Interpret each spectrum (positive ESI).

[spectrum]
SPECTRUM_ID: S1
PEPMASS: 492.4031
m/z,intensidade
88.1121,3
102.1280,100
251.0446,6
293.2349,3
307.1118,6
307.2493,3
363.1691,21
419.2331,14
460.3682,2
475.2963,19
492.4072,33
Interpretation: By mass alone: 102.1280 C6H16N+. Candidate ion formulas, none certain: C30H54NO4+ (score 0.25, explains 44%). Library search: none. tR 5.3 min.

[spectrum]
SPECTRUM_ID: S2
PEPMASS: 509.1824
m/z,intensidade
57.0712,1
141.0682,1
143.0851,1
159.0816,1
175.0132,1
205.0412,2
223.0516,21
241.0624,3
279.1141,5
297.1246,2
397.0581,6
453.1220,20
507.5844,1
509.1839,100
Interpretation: Likely metal adduct ion. tR 4.7 min.

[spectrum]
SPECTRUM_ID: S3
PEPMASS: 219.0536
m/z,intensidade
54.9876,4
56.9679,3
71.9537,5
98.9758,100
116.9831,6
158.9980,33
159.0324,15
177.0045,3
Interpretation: Likely metal adduct ion. tR 5.3 min.

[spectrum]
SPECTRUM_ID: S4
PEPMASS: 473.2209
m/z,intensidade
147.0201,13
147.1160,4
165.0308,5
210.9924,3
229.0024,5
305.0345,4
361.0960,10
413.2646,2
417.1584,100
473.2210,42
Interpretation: Mass differences fit C4H8 to 417.1584. Candidate ion formulas, none certain: C23H39O6P2+ (score 0.22, explains 96%). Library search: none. tR 4.5 min.

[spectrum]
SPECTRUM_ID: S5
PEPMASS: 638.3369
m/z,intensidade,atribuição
215.1432,4,
223.0518,8,C11H12O3P+
271.2059,9,C19H27O+
279.1145,11,C15H20O3P+
335.1772,15,
397.0606,3,
433.1543,2,
453.1216,15,C21H27O7P2+ (C12H27N lost)
509.1823,35,C25H35O7P2+ (C8H19N lost)
565.2451,39,C29H43O7P2+ (C4H11N lost)
621.3060,100,
638.3322,13,C33H54NO7P2+ precursor
Interpretation: Ion formula probably C33H54NO7P2+. tR 4.8 min.
Ranked candidates for C33H50O7P2 [M+NH4]+: CC(C)(C)c1ccc(OP2OCC3(CO2)COP(=O)(Oc2ccc(C(C)(C)C)cc2C(C)(C)C)OC3)c(C(C)(C)C)c1 39% | something else 61%

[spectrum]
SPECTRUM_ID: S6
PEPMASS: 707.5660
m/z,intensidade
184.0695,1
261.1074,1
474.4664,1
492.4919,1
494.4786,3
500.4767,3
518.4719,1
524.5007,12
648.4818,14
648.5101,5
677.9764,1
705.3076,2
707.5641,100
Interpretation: Candidate ion formulas, none certain: C38H80N2O7P+ (score 0.09, explains 89%). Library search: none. tR 5.5 min.

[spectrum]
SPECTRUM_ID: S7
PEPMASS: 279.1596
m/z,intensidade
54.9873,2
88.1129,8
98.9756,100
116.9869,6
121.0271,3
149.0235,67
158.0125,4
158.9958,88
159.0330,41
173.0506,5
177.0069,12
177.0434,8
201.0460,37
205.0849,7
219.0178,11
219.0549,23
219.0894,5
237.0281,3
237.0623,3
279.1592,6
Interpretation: Likely calcium adduct ion: CaC10H27N2O4+. tR 5.6 min.

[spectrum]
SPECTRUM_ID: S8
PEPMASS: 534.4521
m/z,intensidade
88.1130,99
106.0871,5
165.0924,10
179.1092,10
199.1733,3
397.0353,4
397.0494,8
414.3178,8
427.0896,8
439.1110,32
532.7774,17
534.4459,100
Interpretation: By mass alone: 165.0924 C10H13O2+, 88.1130 C5H14N+. Formula: undetermined. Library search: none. tR 5.4 min.

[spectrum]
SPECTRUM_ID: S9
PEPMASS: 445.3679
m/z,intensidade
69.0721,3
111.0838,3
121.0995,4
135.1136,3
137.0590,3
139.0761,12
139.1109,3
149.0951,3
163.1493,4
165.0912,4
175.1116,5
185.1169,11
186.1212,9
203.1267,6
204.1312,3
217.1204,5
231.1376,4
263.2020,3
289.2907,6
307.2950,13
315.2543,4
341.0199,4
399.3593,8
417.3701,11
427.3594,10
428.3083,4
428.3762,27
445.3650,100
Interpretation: Ion formula probably C29H49O3+. This spectrum alone may not be enough to confirm it. tR 5.5 min.

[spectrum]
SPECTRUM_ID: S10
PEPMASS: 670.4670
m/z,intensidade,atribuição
119.0861,27,C9H11+
385.2968,3,
519.3676,4,C31H51O6+ (C9H13NO lost)
533.3508,2,
653.4387,100,C40H61O7+ (NH3 lost)
670.4630,50,C40H64NO7+ precursor
Interpretation: C40H64NO7+; most likely C40H60O7 as [M+NH4]+. No structure assigned. tR 5.4 min.
Ranked candidates for C40H60O7 [M+NH4]+: CCCCCCCCCCCCCCCCCC(=O)OCC(O)C1OC(c2ccc(C)cc2)OC2COC(c3ccc(C)cc3)OC21 30% | CCCCCCCCCCCCCCCCCC(=O)OCC(O)C1OC(c2ccc(C)c(C)c2)OC2COC(c3ccccc3)OC21 (in silico) 3% | CCCCCCCCCCCCCCCC(=O)OCC(O)C1OC(c2ccc(CC)cc2)OC2COC(c3ccc(CC)cc3)OC21 (in silico) 3% | something else 64%

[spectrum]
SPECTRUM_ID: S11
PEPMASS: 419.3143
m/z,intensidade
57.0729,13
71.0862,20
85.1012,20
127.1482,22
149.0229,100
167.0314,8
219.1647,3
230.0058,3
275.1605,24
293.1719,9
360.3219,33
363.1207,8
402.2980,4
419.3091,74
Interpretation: By mass alone: 127.1482 C9H19+, 85.1012 C6H13+, 71.0862 C5H11+. Formula: undetermined. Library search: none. tR 4.7 min.

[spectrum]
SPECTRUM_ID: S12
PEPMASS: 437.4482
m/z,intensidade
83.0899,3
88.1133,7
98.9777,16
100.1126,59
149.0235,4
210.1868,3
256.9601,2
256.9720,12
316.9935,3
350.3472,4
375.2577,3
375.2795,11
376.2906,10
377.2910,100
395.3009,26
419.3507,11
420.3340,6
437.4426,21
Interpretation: Ion formula probably C28H57N2O+. A better scan would help confirm this. tR 4.5 min.

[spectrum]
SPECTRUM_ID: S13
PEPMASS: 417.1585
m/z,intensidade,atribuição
57.0723,2,
83.0500,1,C5H7O+
147.0205,2,C5H8O3P+
147.1171,7,C11H15+
159.0807,2,C11H11O+
161.1328,1,C12H17+
165.0309,1,
193.0410,1,
205.0418,1,
210.9924,1,C5H9O5P2+ (*P1OCC2(CO1)COP(O)OC2)
213.1640,1,C16H21+
215.1433,4,C15H19O+
223.0523,6,C11H12O3P+ (C8H19O3P lost)
229.0027,6,C5H11O6P2+ (*OP1OCC2(COP(O)OC2)CO1)
241.0627,1,
243.1747,1,C17H23O+ (C2H8O5P2 lost)
271.2062,5,
279.1148,8,C15H20O3P+ (C4H11O3P lost)
297.1248,1,
305.0353,5,C11H15O6P2+ (C8H16 lost)
335.1778,12,C19H28O3P+ (H3O3P lost)
361.0974,12,C15H23O6P2+ (C4H8 lost)
417.1598,100,C19H31O6P2+ precursor
Interpretation: [M+H]+ of C19H30O6P2, probably CC(C)(C)c1ccc(OP2OCC3(COP(O)OC3)CO2)c(C(C)(C)C)c1. tR 4.6 min.
Ranked candidates for C19H30O6P2 [M+H]+: CC(C)(C)c1ccc(OP2OCC3(COP(O)OC3)CO2)c(C(C)(C)C)c1 79% | something else 21%

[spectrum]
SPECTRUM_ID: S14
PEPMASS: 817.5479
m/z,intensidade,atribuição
163.1114,3,
179.1064,2,
203.1434,2,
217.1585,15,C15H21O+
219.1745,79,C15H23O+
260.1645,7,C16H22NO2+
346.1762,20,C18H24N3O4+
508.2807,2,
564.3408,66,C33H46N3O5+
576.2771,2,
632.3326,20,C36H46N3O7+ (C12H27N lost)
688.3943,30,C40H54N3O7+ (C8H19N lost)
744.4564,17,C44H62N3O7+ (C4H11N lost)
782.5054,29,C48H68N3O6+ (H2O + NH3 lost)
817.5427,100,C48H73N4O7+ precursor
Interpretation: C48H73N4O7+; most likely C48H69N3O7 as [M+NH4]+. No structure assigned. Likely class: Benzene and substituted derivatives. tR 5.3 min.
Ranked candidates for C48H69N3O7 [M+NH4]+: CC(C)(C)c1cc(Cn2c(=O)n(Cc3cc(C(C)(C)C)c(O)c(C(C)(C)C)c3)c(=O)n(C(O)c3cc(C(C)(C)C)c(O)c(C(C)(C)C)c3)c2=O)cc(C(C)(C)C)c1O (in silico) 12% | CC(C)(C)c1cc(Cn2c(=O)n(Cc3cc(C(C)(C)C)c(O)c(C(C)(C)C)c3)c(=O)n(Cc3cc(C(C)(C)C)c(O)c(C(C)(C)CO)c3)c2=O)cc(C(C)(C)C)c1O (in silico) 4% | something else 84%

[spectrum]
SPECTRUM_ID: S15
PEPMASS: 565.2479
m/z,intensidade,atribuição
205.0405,2,
215.1425,3,
223.0520,17,C11H12O3P+
241.0644,2,
271.2040,4,C19H27O+
279.1140,10,
297.1231,2,
335.1761,6,
397.0588,4,C17H19O7P2+ (C12H24 lost)
453.1217,18,C21H27O7P2+ (C8H16 lost)
509.1838,67,C25H35O7P2+ (C4H8 lost)
565.2466,100,C29H43O7P2+ precursor
Interpretation: Ion formula probably C29H43O7P2+. tR 4.8 min.

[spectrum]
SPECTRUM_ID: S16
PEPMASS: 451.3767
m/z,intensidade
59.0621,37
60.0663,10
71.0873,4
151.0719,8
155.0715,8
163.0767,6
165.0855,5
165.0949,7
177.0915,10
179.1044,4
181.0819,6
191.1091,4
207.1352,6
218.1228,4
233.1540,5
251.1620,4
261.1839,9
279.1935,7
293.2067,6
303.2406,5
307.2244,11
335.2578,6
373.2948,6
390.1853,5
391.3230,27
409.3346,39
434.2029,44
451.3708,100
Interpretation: Formula: undetermined. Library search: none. tR 5.6 min.

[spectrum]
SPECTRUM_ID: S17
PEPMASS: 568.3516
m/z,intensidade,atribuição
327.0796,6,C18H16O4P+
383.1396,17,C22H24O4P+ (C12H27N lost)
439.2038,41,C26H32O4P+ (C8H19N lost)
495.2658,35,C30H40O4P+ (C4H11N lost)
551.3262,100,C34H48O4P+ (NH3 lost)
568.3486,8,
Interpretation: C34H51NO4P+; most likely C34H47O4P as [M+NH4]+. No structure assigned. tR 5.6 min.
Ranked candidates for C34H47O4P [M+NH4]+: bis(2,4-ditert-butylphenyl) phenyl phosphate, CC(C)(C)c1ccc(OP(=O)(Oc2ccccc2)Oc2ccc(C(C)(C)C)cc2C(C)(C)C)c(C(C)(C)C)c1 22% | CC(C)(C)c1ccc(OP(=O)(Oc2ccc(C(C)(C)C)cc2)Oc2ccc(C(C)(C)C)cc2C(C)(C)C)cc1 (in silico) 12% | something else 66%

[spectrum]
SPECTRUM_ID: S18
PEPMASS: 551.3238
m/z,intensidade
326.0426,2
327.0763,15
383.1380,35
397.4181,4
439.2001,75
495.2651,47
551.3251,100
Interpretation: Ion formula probably C34H48O4P+. Another ion of the same compound would help confirm this. tR 5.6 min.

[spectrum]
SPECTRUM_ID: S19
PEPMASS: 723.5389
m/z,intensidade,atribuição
146.9815,1,
540.4732,20,
664.4653,29,C36H68NNaO6P+ (C3H9N lost)
723.5379,100,C39H77N2NaO6P+ precursor
Interpretation: Tentatively the lipid SM 34:2;O2 (C39H77N2O6P, [M+Na]+). tR 5.4 min.

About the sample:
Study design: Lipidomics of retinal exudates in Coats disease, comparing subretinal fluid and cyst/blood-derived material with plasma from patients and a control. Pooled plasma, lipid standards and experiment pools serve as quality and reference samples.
Run type: pooled QC
Method: positive mode
Title: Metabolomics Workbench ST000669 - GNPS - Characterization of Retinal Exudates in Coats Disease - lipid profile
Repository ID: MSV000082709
